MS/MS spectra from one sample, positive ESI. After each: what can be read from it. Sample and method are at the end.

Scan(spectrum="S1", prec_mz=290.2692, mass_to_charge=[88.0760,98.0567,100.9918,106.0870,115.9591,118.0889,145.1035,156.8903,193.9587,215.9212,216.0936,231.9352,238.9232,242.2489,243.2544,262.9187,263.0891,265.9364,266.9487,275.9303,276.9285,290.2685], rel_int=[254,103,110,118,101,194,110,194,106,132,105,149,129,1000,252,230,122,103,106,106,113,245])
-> Ion formula probably C16H36NO3+. Much of the strong signal is not assigned to this ion. Observed at 5.3 min.

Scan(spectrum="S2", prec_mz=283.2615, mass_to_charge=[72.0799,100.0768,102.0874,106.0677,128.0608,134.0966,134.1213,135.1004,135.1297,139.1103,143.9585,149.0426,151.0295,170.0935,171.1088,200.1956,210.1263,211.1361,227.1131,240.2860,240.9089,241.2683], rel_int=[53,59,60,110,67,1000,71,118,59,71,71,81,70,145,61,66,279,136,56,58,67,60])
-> No annotation. Observed at 8.3 min.

Scan(spectrum="S3", prec_mz=306.2210, mass_to_charge=[105.0694,117.0702,118.0685,127.0798,129.0697,134.9429,141.0665,155.0866,178.0779,179.0865,191.0858,192.0905,203.0887,204.0938,205.1018,212.9201,216.0920,218.1085,231.0702,231.1169,233.1329,306.2195], rel_int=[647,568,140,146,144,187,142,179,564,353,1000,150,217,381,335,140,211,475,142,193,765,383], assignment=["C8H9+","C9H9+ (C13H19N lost)","","","C10H9+ (C12H19N lost)","","","C12H11+ (C10H17N lost)","C14H10+•","C14H11+ (C8H17N lost)","C15H11+ (C7H17N lost)","","","C16H12+•","C16H13+ (C6H15N lost)","","","C17H14+•","","","C18H17+ (C4H11N lost)","precursor"])
-> Ion formula probably C22H28N+. Observed at 5.0 min.

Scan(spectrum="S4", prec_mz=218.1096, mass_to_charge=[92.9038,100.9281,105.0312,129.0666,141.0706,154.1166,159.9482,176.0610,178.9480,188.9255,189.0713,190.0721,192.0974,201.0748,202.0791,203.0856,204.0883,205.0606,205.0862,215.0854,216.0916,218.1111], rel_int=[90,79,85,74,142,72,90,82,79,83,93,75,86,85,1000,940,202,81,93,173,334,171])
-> Likely metal adduct ion. Observed at 4.5 min.

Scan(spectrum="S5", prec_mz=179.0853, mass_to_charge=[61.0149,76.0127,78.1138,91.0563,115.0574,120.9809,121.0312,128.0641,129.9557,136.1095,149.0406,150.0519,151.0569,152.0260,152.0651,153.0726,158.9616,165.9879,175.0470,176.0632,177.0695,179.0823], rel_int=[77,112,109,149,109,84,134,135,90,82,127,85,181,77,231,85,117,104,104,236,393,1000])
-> Ion formula probably C14H11+. Observed at 4.5 min.

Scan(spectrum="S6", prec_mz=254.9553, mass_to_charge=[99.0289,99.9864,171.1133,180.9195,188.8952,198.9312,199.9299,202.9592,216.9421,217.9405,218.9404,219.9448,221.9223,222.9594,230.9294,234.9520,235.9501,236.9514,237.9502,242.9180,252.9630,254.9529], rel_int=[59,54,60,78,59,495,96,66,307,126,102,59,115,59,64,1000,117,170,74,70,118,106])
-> Likely inorganic or metal-containing ion. Observed at 2.1 min.

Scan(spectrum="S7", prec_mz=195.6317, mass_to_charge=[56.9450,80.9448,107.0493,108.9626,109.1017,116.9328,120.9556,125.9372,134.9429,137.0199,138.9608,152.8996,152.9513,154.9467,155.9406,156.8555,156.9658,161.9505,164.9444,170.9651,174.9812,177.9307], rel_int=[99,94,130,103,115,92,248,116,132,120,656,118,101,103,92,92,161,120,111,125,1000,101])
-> Likely inorganic or metal-containing ion. Observed at 1.5 min.

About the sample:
Instrument: maXis
Study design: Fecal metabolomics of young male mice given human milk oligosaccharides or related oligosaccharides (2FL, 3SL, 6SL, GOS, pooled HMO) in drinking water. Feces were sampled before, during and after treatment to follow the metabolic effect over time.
This injection: run type: blank; method: C18 reverse phase, positive ESI LC-MS/MS
